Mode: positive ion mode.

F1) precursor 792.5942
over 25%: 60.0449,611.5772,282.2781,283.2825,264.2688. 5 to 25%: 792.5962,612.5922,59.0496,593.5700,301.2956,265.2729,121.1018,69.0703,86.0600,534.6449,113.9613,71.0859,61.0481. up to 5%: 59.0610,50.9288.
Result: Probably HexCer 38:2;O3, C44H83NO9, as [M+Na]+. Another ion of the same compound would help confirm this. Confidence 0.86. Eluted at 414 s.
Assigned peaks: 59.0496 = C3H7O+ | 60.0449 = C2H6NO+ | 69.0703 = C5H9+ | 71.0859 = C5H11+ | 86.0600 = C4H8NO+ | 121.1018 = C9H13+ | 264.2688 = C18H34N+ | 282.2781 = C18H36NO+ | 612.5922 = C38H78NO4+ (C6H5NaO5 lost) | 792.5962 = C44H83NNaO9+ precursor

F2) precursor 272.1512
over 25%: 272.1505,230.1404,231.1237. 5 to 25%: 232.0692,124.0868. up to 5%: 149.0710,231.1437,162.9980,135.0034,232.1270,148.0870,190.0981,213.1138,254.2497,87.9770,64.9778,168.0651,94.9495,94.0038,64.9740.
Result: Ion formula probably C14H18N5O+. Another ion of the same compound would help confirm this. Confidence 0.71. Eluted at 415 s.
Assigned peaks: 124.0868 = C6H10N3+ (C8H8N2O lost) | 148.0870 = C8H10N3+ (C6H8N2O lost) | 149.0710 = C8H9N2O+ (C6H9N3 lost) | 190.0981 = C10H12N3O+ (C4H6N2 lost) | 213.1138 = C12H13N4+ (C2H5NO lost) | 230.1404 = C12H16N5+ (C2H2O lost) | 231.1237 = C12H15N4O+ (C2H3N lost) | 272.1505 = C14H18N5O+ precursor

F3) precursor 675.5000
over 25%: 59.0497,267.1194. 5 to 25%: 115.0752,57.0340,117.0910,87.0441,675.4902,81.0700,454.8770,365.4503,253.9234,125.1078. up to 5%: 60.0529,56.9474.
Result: Low-mass fragments fit 125.1078 C7H13N2+, 87.0441 C4H7O2+, 81.0700 C6H9+, 59.0497 C3H7O+, 57.0340 C3H5O+. Eluted at 416 s.

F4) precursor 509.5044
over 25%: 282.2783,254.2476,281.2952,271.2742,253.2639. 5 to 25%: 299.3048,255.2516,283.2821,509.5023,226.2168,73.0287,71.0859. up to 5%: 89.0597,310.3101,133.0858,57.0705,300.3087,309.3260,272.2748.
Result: [M+H]+ of C32H64N2O2; probably N-[2-(tetradecanoylamino)ethyl]hexadecanamide, CCCCCCCCCCCCCCCC(=O)NCCNC(=O)CCCCCCCCCCCCC or a near isomer. Confidence 0.78. Eluted at 417 s.
Assigned peaks: 71.0859 = C5H11+ | 73.0287 = C3H5O2+ | 226.2168 = C14H28NO+ | 253.2639 = C16H33N2+ | 254.2476 = C16H32NO+ | 271.2742 = C16H35N2O+ | 281.2952 = C18H37N2+ | 282.2783 = C18H36NO+ | 299.3048 = C18H39N2O+ | 509.5023 = C32H65N2O2+ precursor
Structure candidates for C32H64N2O2 [M+H]+, most likely first: N-[2-(tetradecanoylamino)ethyl]hexadecanamide, CCCCCCCCCCCCCCCC(=O)NCCNC(=O)CCCCCCCCCCCCC 0.78 | other 0.22

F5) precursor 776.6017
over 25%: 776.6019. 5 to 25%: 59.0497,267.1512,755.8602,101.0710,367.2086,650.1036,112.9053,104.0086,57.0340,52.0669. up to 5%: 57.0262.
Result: Composition C44H83NNaO8+; not identified further. Another ion of the same compound would help confirm this. Eluted at 417 s.

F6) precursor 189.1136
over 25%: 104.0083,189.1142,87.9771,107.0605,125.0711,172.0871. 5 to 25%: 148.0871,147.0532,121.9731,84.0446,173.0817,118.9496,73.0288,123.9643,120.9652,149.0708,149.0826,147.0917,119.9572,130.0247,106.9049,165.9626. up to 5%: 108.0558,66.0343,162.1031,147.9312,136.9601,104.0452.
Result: Ion formula probably C10H13N4+. Much of the strong signal is not assigned to this ion. Eluted at 418 s.

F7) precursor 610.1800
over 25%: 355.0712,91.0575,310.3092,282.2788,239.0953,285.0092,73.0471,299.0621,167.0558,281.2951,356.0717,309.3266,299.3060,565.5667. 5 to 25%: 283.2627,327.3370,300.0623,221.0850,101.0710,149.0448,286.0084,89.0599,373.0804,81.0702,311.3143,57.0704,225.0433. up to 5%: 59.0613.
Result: Reads as siloxane background ion. Confidence 0.95. Eluted at 419 s.

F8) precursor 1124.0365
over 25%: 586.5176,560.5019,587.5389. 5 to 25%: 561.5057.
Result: Ion formula probably C72H135N2O6+. Another ion of the same compound would help confirm this. Much of the strong signal is not assigned to this ion. Eluted at 420 s.

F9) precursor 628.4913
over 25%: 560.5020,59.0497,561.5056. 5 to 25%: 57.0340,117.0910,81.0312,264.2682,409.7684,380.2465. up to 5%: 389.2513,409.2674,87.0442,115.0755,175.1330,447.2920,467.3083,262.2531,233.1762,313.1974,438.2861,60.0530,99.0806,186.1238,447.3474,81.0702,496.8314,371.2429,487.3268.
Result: Low-mass fragments fit 59.0497 C3H7O+, 57.0340 C3H5O+. Eluted at 421 s.

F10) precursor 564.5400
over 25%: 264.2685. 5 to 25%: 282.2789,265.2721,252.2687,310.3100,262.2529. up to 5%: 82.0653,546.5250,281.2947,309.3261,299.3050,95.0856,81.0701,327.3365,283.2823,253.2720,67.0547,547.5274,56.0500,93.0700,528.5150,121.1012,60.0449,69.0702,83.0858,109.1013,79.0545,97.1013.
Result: Ion C36H70NO3+, likely [M+H]+ of C36H69NO3; structure open. Likely class: Sphingolipids. Confidence 0.99. Eluted at 421 s.
Assigned peaks: 82.0653 = C5H8N+ | 252.2687 = C17H34N+ | 262.2529 = C18H32N+ | 264.2685 = C18H34N+ | 282.2789 = C18H36NO+ | 310.3100 = C20H40NO+

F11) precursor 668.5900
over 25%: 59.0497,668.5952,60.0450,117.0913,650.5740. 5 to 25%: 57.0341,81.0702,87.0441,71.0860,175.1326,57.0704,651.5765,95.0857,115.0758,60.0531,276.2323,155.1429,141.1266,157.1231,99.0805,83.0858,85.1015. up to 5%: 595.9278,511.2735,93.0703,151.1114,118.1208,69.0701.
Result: Low-mass fragments fit 157.1231 C9H17O2+, 117.0913 C6H13O2+, 115.0758 C6H11O2+, 95.0857 C7H11+, 87.0441 C4H7O2+, 85.1015 C6H13+, 83.0858 C6H11+, 81.0702 C6H9+, 71.0860 C5H11+, 60.0450 C2H6NO+, 59.0497 C3H7O+, 57.0704 C4H9+, 57.0341 C3H5O+. Eluted at 423 s.

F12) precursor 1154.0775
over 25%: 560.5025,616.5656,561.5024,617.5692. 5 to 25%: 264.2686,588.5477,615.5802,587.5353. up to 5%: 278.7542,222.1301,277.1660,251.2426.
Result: Ion formula probably C72H142N2NaO6+. Another ion of the same compound would help confirm this. Much of the strong signal is not assigned to this ion. Eluted at 424 s.

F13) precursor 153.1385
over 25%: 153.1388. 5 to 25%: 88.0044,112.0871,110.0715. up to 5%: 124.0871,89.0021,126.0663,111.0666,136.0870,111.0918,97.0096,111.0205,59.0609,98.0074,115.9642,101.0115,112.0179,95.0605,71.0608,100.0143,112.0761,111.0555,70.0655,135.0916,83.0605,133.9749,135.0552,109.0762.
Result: Ion formula probably C9H17N2+. A better scan would help confirm this. Eluted at 424 s.

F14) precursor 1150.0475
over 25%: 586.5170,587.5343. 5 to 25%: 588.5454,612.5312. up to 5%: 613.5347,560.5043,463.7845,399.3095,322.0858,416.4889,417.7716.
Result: Ion formula probably C72H138N2NaO6+. Another ion of the same compound would help confirm this. Much of the strong signal is not assigned to this ion. Eluted at 424 s.

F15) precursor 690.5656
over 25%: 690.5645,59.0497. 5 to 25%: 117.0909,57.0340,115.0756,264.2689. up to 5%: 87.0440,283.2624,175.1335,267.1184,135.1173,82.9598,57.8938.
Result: Tentative formulas, best first: C42H76NO6+, score 0.70. Assuming C42H76NO6+: fragments: 283.2624 C18H35O2+, 264.2689 C18H34N+, 175.1335 C9H19O3+, 135.1173 C10H15+, 117.0909 C6H13O2+, 115.0756 C6H11O2+, 87.0440 C4H7O2+, 59.0497 C3H7O+, 57.0340 C3H5O+. Eluted at 425 s.

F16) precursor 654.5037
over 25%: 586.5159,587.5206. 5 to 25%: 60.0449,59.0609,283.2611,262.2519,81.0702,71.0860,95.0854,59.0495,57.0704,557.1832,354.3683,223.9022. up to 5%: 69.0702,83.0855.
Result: Low-mass fragments fit 95.0854 C7H11+, 81.0702 C6H9+, 71.0860 C5H11+, 60.0449 C2H6NO+, 59.0609 C2H7N2+, 59.0495 C3H7O+, 57.0704 C4H9+. Eluted at 425 s.

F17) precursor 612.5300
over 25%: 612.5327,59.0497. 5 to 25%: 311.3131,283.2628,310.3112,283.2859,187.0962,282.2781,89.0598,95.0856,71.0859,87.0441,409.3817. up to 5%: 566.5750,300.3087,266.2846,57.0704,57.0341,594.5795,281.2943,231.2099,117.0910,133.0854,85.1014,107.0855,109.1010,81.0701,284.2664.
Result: Probably Cer 38:3;O2, C38H71NO3, as [M+Na]+. Another ion of the same compound would help confirm this. Confidence 0.87. Eluted at 426 s.
Assigned peaks: 57.0341 = C3H5O+ | 57.0704 = C4H9+ | 59.0497 = C3H7O+ | 71.0859 = C5H11+ | 81.0701 = C6H9+ | 85.1014 = C6H13+ | 87.0441 = C4H7O2+ | 95.0856 = C7H11+ | 107.0855 = C8H11+ | 109.1010 = C8H13+ | 117.0910 = C6H13O2+ | 187.0962 = C10H14NNaO+• | 266.2846 = C18H36N+ | 282.2781 = C18H36NO+ | 283.2628 = C18H35O2+ | 310.3112 = C20H40NO+ | 612.5327 = C38H71NNaO3+ precursor

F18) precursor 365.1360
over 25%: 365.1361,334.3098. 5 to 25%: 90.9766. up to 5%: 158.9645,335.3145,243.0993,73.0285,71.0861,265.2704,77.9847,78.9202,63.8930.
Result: Composition C20H22NaO5+; not identified further. Another ion of the same compound would help confirm this. Eluted at 426 s.

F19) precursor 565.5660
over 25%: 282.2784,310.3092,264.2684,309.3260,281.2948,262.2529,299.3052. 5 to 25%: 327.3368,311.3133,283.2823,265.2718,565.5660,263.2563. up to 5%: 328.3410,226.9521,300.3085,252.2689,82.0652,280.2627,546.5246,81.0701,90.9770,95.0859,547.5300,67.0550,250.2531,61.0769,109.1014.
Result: [M+H]+ of C36H72N2O2; probably N-[2-(hexadecanoylamino)ethyl]octadecanamide, CCCCCCCCCCCCCCCCCC(=O)NCCNC(=O)CCCCCCCCCCCCCCC or a near isomer. Confidence 0.71. Eluted at 427 s.
Assigned peaks: 252.2689 = C17H34N+ | 262.2529 = C18H32N+ | 264.2684 = C18H34N+ | 281.2948 = C18H37N2+ | 282.2784 = C18H36NO+ | 299.3052 = C18H39N2O+ | 309.3260 = C20H41N2+ | 310.3092 = C20H40NO+ | 327.3368 = C20H43N2O+ | 565.5660 = C36H73N2O2+ precursor
Structure candidates for C36H72N2O2 [M+H]+, most likely first: N-[2-(hexadecanoylamino)ethyl]octadecanamide, CCCCCCCCCCCCCCCCCC(=O)NCCNC(=O)CCCCCCCCCCCCCCC 0.71 | other 0.29

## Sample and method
Organism: Homo sapiens
Instrument: Q Exactive
Time: day 4
Material: feces
Extract: ethanol-water (9:1)
Method: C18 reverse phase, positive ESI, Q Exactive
Tags: SEED, untargeted metabolomics, fecal
